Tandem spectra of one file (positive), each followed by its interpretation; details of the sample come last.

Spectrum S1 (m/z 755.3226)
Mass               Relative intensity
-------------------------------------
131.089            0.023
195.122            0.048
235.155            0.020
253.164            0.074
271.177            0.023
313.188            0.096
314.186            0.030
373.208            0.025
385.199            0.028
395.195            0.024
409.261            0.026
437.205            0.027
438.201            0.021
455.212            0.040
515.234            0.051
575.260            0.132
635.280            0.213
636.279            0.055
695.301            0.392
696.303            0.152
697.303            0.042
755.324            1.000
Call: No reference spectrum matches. No confident formula. Precursor loses C2H4O2 to 695.301, C6H12O6 to 575.260. Observed at 5.6 min.

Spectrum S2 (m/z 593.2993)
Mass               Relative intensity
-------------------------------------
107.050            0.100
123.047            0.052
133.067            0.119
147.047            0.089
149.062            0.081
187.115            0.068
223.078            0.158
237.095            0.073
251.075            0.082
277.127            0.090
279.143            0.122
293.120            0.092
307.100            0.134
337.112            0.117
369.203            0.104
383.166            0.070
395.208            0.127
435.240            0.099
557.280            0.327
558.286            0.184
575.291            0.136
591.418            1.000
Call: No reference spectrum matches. No confident formula. Precursor loses H2O to 575.291, 2 H2O to 557.280. Observed at 5.6 min.

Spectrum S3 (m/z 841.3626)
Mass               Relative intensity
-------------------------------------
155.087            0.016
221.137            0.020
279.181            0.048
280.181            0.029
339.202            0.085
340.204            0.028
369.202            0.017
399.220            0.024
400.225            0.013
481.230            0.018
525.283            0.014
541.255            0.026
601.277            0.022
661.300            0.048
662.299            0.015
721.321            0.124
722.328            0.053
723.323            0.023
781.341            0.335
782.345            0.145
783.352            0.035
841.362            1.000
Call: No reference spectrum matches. No confident formula. Precursor loses C2H4O2 to 781.341, C6H12O6 to 661.300. Observed at 5.7 min.

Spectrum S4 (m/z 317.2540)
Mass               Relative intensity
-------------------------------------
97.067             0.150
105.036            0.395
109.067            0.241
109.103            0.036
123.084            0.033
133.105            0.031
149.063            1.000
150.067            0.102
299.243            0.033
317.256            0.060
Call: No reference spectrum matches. Candidate ion formulas, none certain: C18H37O2S+, score 0.48. Low-mass fragments fit 97.067 C6H9O+. Observed at 5.8 min.

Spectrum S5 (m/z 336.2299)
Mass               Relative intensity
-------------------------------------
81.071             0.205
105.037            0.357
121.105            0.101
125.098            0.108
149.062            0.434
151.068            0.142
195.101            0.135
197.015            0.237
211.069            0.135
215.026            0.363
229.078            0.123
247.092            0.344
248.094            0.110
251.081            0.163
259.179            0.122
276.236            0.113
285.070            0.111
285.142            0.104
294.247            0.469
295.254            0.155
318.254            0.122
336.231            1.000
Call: Best ion formula, uncertain: C18H35KNO2+. Another ion of the same compound would help confirm this. Observed at 5.9 min.

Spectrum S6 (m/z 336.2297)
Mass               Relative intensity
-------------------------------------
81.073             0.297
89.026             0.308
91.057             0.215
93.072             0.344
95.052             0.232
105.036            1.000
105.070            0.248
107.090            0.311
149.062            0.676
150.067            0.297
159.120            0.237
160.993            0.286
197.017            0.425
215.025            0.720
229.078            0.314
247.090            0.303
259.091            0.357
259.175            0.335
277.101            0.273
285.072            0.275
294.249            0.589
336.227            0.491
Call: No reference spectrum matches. No confident formula. Low-mass fragments fit 93.072 C7H9+. Observed at 5.9 min.

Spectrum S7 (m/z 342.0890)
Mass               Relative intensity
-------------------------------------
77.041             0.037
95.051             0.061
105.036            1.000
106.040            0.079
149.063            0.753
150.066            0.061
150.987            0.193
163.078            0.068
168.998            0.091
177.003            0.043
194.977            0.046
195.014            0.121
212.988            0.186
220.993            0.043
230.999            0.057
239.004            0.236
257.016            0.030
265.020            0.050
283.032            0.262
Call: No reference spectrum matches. Candidate ion formulas, none certain: C10H21N3O6PS+, score 0.39; C11H21ClN3O5S+, score 0.37. Observed at 6.0 min.

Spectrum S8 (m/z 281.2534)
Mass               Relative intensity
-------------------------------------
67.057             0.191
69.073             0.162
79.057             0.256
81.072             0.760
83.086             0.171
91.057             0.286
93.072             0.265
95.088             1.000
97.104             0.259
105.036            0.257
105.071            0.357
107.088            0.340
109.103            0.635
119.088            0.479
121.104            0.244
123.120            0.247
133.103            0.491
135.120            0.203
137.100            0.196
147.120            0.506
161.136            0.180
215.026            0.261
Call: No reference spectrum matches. No confident formula. Low-mass fragments fit 81.072 C6H9+. Observed at 6.1 min.

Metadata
Source: Homo sapiens
Instrument: maXis
Preparation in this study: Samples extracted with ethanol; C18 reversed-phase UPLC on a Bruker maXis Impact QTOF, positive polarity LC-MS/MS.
Method: C18 RP-UPLC maXis Impact positive mode
Material: oral cavity swab
Clinical group: healthy late preterm infant
Keywords: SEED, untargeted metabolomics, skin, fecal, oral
